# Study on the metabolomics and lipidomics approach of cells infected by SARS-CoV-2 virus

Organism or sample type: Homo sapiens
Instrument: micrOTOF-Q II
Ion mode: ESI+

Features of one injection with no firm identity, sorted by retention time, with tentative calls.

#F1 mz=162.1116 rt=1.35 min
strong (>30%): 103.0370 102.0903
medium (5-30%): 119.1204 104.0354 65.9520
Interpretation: Precursor loses C2H4O2 to 102.0903. Best ion formula, uncertain: C7H16NO3+. This scan alone may not settle the call. Some main peaks are unassigned, so the spectrum may be mixed.

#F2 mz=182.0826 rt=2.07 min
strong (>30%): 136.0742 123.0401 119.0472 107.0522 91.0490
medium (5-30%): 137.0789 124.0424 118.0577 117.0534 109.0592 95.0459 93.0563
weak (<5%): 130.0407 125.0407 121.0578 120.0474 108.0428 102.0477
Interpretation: Precursor loses C2H5NO2 to 107.0522.

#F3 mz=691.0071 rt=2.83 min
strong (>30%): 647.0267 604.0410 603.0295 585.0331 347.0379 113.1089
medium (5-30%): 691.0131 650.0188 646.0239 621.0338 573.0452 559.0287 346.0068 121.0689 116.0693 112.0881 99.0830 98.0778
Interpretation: Fragments with one fitting formula: 116.0693 C5H10NO2+.
